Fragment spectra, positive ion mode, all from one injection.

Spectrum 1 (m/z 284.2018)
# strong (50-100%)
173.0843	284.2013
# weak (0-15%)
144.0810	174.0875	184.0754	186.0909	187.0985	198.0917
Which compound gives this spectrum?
Tentatively 3-methyl-2-[(E)-non-2-enyl]-1H-quinolin-4-one, CCCCCCC=CCc1[nH]c2ccccc2c(=O)c1C (C19H25NO, [M+H]+). Likely class: Quinolines and derivatives. Observed at 701 s.
Peak formulas, by exact mass: 284.2013 C19H26NO+ (precursor) | 198.0917 C13H12NO+ loss of C6H14 | 186.0909 C12H12NO+ loss of C7H14 | 184.0754 C12H10NO+ | 173.0843 C11H11NO+• | 144.0810 C10H10N+
Ranked candidates for C19H25NO [M+H]+: 3-methyl-2-[(E)-non-2-enyl]-1H-quinolin-4-one, CCCCCCC=CCc1[nH]c2ccccc2c(=O)c1C, p=0.61 | 2-methyl-3-[(Z)-non-2-enyl]-1H-quinolin-4-one, CCCCCCC=CCc1c(C)[nH]c2ccccc2c1=O, p=0.06 | none of these, p=0.33

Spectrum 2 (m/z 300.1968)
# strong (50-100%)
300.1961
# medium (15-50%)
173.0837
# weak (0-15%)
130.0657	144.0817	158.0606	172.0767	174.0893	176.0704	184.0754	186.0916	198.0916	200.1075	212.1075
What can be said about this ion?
Tentatively 1-hydroxy-3-methyl-2-[(E)-non-2-enyl]quinolin-4-one, CCCCCCC=CCc1c(C)c(=O)c2ccccc2n1O (C19H25NO2, [M+H]+). Likely class: Quinolines and derivatives. Observed at 702 s.
Peak formulas, by exact mass: 300.1961 C19H26NO2+ (precursor) | 212.1075 C14H14NO+ loss of C5H12O | 200.1075 C13H14NO+ | 198.0916 C13H12NO+ | 186.0916 C12H12NO+ | 184.0754 C12H10NO+ | 176.0704 C10H10NO2+ | 173.0837 C11H11NO+• | 172.0767 C11H10NO+ | 158.0606 C10H8NO+ | 144.0817 C10H10N+ | 130.0657 C9H8N+
Ranked candidates for C19H25NO2 [M+H]+: 1-hydroxy-3-methyl-2-[(E)-non-2-enyl]quinolin-4-one, CCCCCCC=CCc1c(C)c(=O)c2ccccc2n1O, p=0.55 | none of these, p=0.45

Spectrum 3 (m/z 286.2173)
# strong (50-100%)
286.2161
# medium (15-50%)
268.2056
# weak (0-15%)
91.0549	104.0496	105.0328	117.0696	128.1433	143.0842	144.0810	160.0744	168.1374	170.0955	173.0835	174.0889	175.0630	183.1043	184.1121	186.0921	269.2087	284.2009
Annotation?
C19H28NO+; most likely C19H27NO as [M+H]+. No structure assigned. Observed at 723 s.

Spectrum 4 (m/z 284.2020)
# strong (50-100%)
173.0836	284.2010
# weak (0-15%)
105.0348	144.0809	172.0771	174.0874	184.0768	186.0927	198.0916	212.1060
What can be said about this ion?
Tentatively 3-methyl-2-[(E)-non-2-enyl]-1H-quinolin-4-one, CCCCCCC=CCc1[nH]c2ccccc2c(=O)c1C (C19H25NO, [M+H]+). Likely class: Quinolines and derivatives. Observed at 703 s.
Peak formulas, by exact mass: 284.2010 C19H26NO+ (precursor) | 198.0916 C13H12NO+ loss of C6H14 | 186.0927 C12H12NO+ loss of C7H14 | 184.0768 C12H10NO+ | 173.0836 C11H11NO+• | 172.0771 C11H10NO+ | 144.0809 C10H10N+
Ranked candidates for C19H25NO [M+H]+: 3-methyl-2-[(E)-non-2-enyl]-1H-quinolin-4-one, CCCCCCC=CCc1[nH]c2ccccc2c(=O)c1C, p=0.61 | 2-methyl-3-[(Z)-non-2-enyl]-1H-quinolin-4-one, CCCCCCC=CCc1c(C)[nH]c2ccccc2c1=O, p=0.06 | none of these, p=0.33

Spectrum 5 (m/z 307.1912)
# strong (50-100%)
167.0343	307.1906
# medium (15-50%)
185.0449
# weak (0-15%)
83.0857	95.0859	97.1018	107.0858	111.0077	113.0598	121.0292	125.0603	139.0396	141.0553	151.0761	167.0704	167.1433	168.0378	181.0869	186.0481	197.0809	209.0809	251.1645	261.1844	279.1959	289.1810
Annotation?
C18H27O4+; most likely C18H26O4 as [M+H]+. No structure assigned. Observed at 740 s.
Peak formulas, by exact mass: 307.1906 C18H27O4+ (precursor) | 289.1810 C18H25O3+ loss of H2O | 279.1959 C17H27O3+ loss of CO | 251.1645 C15H23O3+ loss of C3H4O | 197.0809 C10H13O4+ | 181.0869 C10H13O3+ | 167.1433 C11H19O+ | 167.0343 C8H7O4+ | 141.0553 C7H9O3+ | 113.0598 C6H9O2+
Ranked candidates for C18H26O4 [M+H]+: 1-(2-hydroxy-5-propanoylfuran-3-yl)-2-methyldec-2-en-1-one, CCCCCCCC=C(C)C(=O)c1cc(C(=O)CC)oc1O, p=0.20 | Iso-malleicyprol, CCCCCCCC=C(C)C(=O)c1cc(C2(O)CC2)oc1O, p=0.17 | none of these, p=0.63

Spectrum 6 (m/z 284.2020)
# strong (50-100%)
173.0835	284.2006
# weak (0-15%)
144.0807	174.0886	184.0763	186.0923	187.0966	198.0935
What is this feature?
Tentatively 3-methyl-2-[(E)-non-2-enyl]-1H-quinolin-4-one, CCCCCCC=CCc1[nH]c2ccccc2c(=O)c1C (C19H25NO, [M+H]+). Observed at 702 s.
Peak formulas, by exact mass: 284.2006 C19H26NO+ (precursor) | 186.0923 C12H12NO+ loss of C7H14 | 184.0763 C12H10NO+ | 173.0835 C11H11NO+• | 144.0807 C10H10N+
Ranked candidates for C19H25NO [M+H]+: 3-methyl-2-[(E)-non-2-enyl]-1H-quinolin-4-one, CCCCCCC=CCc1[nH]c2ccccc2c(=O)c1C, p=0.62 | 2-methyl-3-[(Z)-non-2-enyl]-1H-quinolin-4-one, CCCCCCC=CCc1c(C)[nH]c2ccccc2c1=O, p=0.06 | none of these, p=0.32

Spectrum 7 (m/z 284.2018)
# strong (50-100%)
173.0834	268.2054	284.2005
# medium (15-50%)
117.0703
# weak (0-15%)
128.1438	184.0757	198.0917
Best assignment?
C19H26NO+; most likely C19H25NO as [M+H]+. No structure assigned. Observed at 721 s.
Peak formulas, by exact mass: 284.2005 C19H26NO+ (precursor) | 198.0917 C13H12NO+ loss of C6H14 | 184.0757 C12H10NO+ | 173.0834 C11H11NO+• | 128.1438 C8H18N+ | 117.0703 C9H9+
Ranked candidates for C19H25NO [M+H]+: 3-methyl-2-[(E)-non-2-enyl]-1H-quinolin-4-one, CCCCCCC=CCc1[nH]c2ccccc2c(=O)c1C, p=0.39 | 2-methyl-3-[(Z)-non-2-enyl]-1H-quinolin-4-one, CCCCCCC=CCc1c(C)[nH]c2ccccc2c1=O, p=0.07 | 1-methyl-2-[(Z)-non-4-enyl]quinolin-4-one, CCCCC=CCCCc1cc(=O)c2ccccc2n1C, p=0.07 | 3-methyl-2-[(E)-7-methyloct-5-enyl]-1H-quinolin-4-one, Cc1c(CCCCC=CC(C)C)[nH]c2ccccc2c1=O, p=0.07 | 3-methyl-2-[(E)-non-1-enyl]-1H-quinolin-4-one, CCCCCCCC=Cc1[nH]c2ccccc2c(=O)c1C, p=0.06 | none of these, p=0.34

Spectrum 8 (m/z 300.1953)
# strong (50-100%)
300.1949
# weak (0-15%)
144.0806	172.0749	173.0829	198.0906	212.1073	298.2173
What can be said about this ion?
Tentative composition C17H27NNaO2+. This ion alone may not settle the call. Observed at 723 s.

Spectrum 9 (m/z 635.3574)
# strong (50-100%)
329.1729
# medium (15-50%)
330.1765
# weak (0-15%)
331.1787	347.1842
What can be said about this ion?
Tentative composition C36H52NaO8+. Observed at 726 s.
Peak formulas, by exact mass: 347.1842 C18H28NaO5+ | 329.1729 C18H26NaO4+

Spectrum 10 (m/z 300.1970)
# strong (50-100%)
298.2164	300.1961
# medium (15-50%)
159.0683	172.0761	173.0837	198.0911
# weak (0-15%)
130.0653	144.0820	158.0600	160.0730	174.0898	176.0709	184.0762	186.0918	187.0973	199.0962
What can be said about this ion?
C19H26NO2+; most likely C19H25NO2 as [M+H]+. No structure assigned. Likely class: Quinolines and derivatives. Observed at 706 s.
Peak formulas, by exact mass: 300.1961 C19H26NO2+ (precursor) | 198.0911 C13H12NO+ | 186.0918 C12H12NO+ | 184.0762 C12H10NO+ | 176.0709 C10H10NO2+ | 173.0837 C11H11NO+• | 172.0761 C11H10NO+ | 159.0683 C10H9NO+• | 158.0600 C10H8NO+ | 144.0820 C10H10N+ | 130.0653 C9H8N+
Ranked candidates for C19H25NO2 [M+H]+: 1-hydroxy-3-methyl-2-[(E)-non-2-enyl]quinolin-4-one, CCCCCCC=CCc1c(C)c(=O)c2ccccc2n1O, p=0.40 | none of these, p=0.60

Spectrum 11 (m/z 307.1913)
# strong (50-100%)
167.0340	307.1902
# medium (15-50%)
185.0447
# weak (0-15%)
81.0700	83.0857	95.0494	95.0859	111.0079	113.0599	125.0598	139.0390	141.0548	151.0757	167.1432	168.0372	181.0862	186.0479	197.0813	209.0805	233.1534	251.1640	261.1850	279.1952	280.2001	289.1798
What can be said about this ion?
C18H27O4+; most likely C18H26O4 as [M+H]+. No structure assigned. Observed at 724 s.
Peak formulas, by exact mass: 307.1902 C18H27O4+ (precursor) | 289.1798 C18H25O3+ loss of H2O | 279.1952 C17H27O3+ loss of CO | 261.1850 C17H25O2+ loss of CH2O2 | 251.1640 C15H23O3+ loss of C3H4O | 181.0862 C10H13O3+ | 167.1432 C11H19O+ | 167.0340 C8H7O4+ | 141.0548 C7H9O3+
Ranked candidates for C18H26O4 [M+H]+: 1-(2-hydroxy-5-propanoylfuran-3-yl)-2-methyldec-2-en-1-one, CCCCCCCC=C(C)C(=O)c1cc(C(=O)CC)oc1O, p=0.20 | Iso-malleicyprol, CCCCCCCC=C(C)C(=O)c1cc(C2(O)CC2)oc1O, p=0.17 | none of these, p=0.63

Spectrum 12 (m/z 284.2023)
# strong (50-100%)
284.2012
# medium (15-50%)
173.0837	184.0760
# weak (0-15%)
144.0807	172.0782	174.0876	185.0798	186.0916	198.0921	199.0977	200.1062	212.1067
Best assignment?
Ranked ion formulas (unconfirmed): C19H26NO+ 0.82. If right, neutral C19H25NO, [M+H]+. Under C19H26NO+: main product ions: 212.1067 C14H14NO+, 198.0921 C13H12NO+, 186.0916 C12H12NO+, 184.0760 C12H10NO+, 144.0807 C10H10N+. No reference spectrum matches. Observed at 709 s.

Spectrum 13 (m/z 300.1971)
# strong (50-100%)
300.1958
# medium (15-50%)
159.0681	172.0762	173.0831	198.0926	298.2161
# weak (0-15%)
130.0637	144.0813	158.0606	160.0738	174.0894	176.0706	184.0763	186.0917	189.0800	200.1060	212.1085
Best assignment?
C19H26NO2+; most likely C19H25NO2 as [M+H]+. No structure assigned. Likely class: Quinolines and derivatives. Observed at 705 s.
Peak formulas, by exact mass: 300.1958 C19H26NO2+ (precursor) | 198.0926 C13H12NO+ | 186.0917 C12H12NO+ | 184.0763 C12H10NO+ | 176.0706 C10H10NO2+ | 173.0831 C11H11NO+• | 172.0762 C11H10NO+ | 159.0681 C10H9NO+• | 158.0606 C10H8NO+ | 144.0813 C10H10N+
Ranked candidates for C19H25NO2 [M+H]+: 1-hydroxy-3-methyl-2-[(E)-non-2-enyl]quinolin-4-one, CCCCCCC=CCc1c(C)c(=O)c2ccccc2n1O, p=0.40 | none of these, p=0.60

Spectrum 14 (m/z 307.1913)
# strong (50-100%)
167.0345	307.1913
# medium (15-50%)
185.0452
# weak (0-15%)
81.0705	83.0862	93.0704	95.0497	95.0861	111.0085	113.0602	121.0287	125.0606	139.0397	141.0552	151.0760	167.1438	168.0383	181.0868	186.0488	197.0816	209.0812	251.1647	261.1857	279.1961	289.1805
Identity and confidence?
C18H27O4+; most likely C18H26O4 as [M+H]+. No structure assigned. Observed at 726 s.
Peak formulas, by exact mass: 307.1913 C18H27O4+ (precursor) | 289.1805 C18H25O3+ loss of H2O | 279.1961 C17H27O3+ loss of CO | 261.1857 C17H25O2+ loss of CH2O2 | 251.1647 C15H23O3+ loss of C3H4O | 197.0816 C10H13O4+ | 181.0868 C10H13O3+ | 167.1438 C11H19O+ | 167.0345 C8H7O4+ | 141.0552 C7H9O3+
Ranked candidates for C18H26O4 [M+H]+: 1-(2-hydroxy-5-propanoylfuran-3-yl)-2-methyldec-2-en-1-one, CCCCCCCC=C(C)C(=O)c1cc(C(=O)CC)oc1O, p=0.20 | Iso-malleicyprol, CCCCCCCC=C(C)C(=O)c1cc(C2(O)CC2)oc1O, p=0.17 | none of these, p=0.63

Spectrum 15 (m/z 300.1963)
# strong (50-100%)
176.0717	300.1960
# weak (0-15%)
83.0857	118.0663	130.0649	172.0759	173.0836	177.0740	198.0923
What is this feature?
Tentatively 1-hydroxy-3-methyl-2-[(E)-non-2-enyl]quinolin-4-one, CCCCCCC=CCc1c(C)c(=O)c2ccccc2n1O (C19H25NO2, [M+H]+). Observed at 727 s.
Peak formulas, by exact mass: 300.1960 C19H26NO2+ (precursor) | 198.0923 C13H12NO+ | 176.0717 C10H10NO2+ | 173.0836 C11H11NO+• | 172.0759 C11H10NO+ | 130.0649 C9H8N+ | 118.0663 C8H8N+ | 83.0857 C6H11+
Ranked candidates for C19H25NO2 [M+H]+: 1-hydroxy-3-methyl-2-[(E)-non-2-enyl]quinolin-4-one, CCCCCCC=CCc1c(C)c(=O)c2ccccc2n1O, p=0.58 | none of these, p=0.42

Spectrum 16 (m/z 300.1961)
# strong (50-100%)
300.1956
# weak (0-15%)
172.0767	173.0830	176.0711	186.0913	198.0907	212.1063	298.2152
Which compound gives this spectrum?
C19H26NO2+; most likely C19H25NO2 as [M+H]+. No structure assigned. Likely class: Quinolines and derivatives. This scan alone may not settle the call. Observed at 725 s.
Peak formulas, by exact mass: 300.1956 C19H26NO2+ (precursor) | 186.0913 C12H12NO+ | 176.0711 C10H10NO2+ | 173.0830 C11H11NO+• | 172.0767 C11H10NO+
Ranked candidates for C19H25NO2 [M+H]+: 1-hydroxy-3-methyl-2-[(E)-non-2-enyl]quinolin-4-one, CCCCCCC=CCc1c(C)c(=O)c2ccccc2n1O, p=0.43 | none of these, p=0.57

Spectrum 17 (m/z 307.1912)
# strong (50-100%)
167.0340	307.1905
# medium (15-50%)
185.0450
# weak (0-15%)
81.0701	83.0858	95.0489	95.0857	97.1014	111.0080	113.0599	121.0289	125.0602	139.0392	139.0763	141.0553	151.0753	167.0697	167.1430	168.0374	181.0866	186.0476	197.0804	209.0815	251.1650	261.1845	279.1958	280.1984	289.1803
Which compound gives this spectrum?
C18H27O4+; most likely C18H26O4 as [M+H]+. No structure assigned. Observed at 739 s.
Peak formulas, by exact mass: 307.1905 C18H27O4+ (precursor) | 289.1803 C18H25O3+ loss of H2O | 279.1958 C17H27O3+ loss of CO | 251.1650 C15H23O3+ loss of C3H4O | 197.0804 C10H13O4+ | 181.0866 C10H13O3+ | 167.1430 C11H19O+ | 167.0340 C8H7O4+ | 141.0553 C7H9O3+ | 125.0602 C7H9O2+ | 113.0599 C6H9O2+
Ranked candidates for C18H26O4 [M+H]+: 1-(2-hydroxy-5-propanoylfuran-3-yl)-2-methyldec-2-en-1-one, CCCCCCCC=C(C)C(=O)c1cc(C(=O)CC)oc1O, p=0.20 | Iso-malleicyprol, CCCCCCCC=C(C)C(=O)c1cc(C2(O)CC2)oc1O, p=0.17 | none of these, p=0.63

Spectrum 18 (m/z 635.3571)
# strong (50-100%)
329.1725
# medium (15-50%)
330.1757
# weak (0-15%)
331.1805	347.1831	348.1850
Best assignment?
Tentative composition C36H52NaO8+. Observed at 727 s.
Peak formulas, by exact mass: 347.1831 C18H28NaO5+ | 329.1725 C18H26NaO4+

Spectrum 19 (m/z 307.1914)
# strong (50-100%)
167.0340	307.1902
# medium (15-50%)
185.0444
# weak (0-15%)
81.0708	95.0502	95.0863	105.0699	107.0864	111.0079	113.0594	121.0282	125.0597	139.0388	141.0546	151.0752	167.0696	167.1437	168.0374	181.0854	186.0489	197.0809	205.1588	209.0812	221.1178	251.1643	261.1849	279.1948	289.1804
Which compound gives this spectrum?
C18H27O4+; most likely C18H26O4 as [M+H]+. No structure assigned. Observed at 723 s.
Peak formulas, by exact mass: 307.1902 C18H27O4+ (precursor) | 289.1804 C18H25O3+ loss of H2O | 261.1849 C17H25O2+ loss of CH2O2 | 251.1643 C15H23O3+ loss of C3H4O | 181.0854 C10H13O3+ | 167.0340 C8H7O4+ | 141.0546 C7H9O3+ | 125.0597 C7H9O2+ | 111.0079 C5H3O3+
Ranked candidates for C18H26O4 [M+H]+: 1-(2-hydroxy-5-propanoylfuran-3-yl)-2-methyldec-2-en-1-one, CCCCCCCC=C(C)C(=O)c1cc(C(=O)CC)oc1O, p=0.20 | Iso-malleicyprol, CCCCCCCC=C(C)C(=O)c1cc(C2(O)CC2)oc1O, p=0.17 | none of these, p=0.63

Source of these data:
Species: Burkholderia
Instrument: impact
Preparation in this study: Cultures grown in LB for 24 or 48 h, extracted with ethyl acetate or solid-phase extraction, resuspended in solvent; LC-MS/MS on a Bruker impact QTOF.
Run details: medium: LB; time: 24 h; extract: solid-phase extraction; strain: Burkholderia multivorans CF-1
Study: Burkholderia trimethoprim LB
Tags: Burkholderia, Trimethoprim
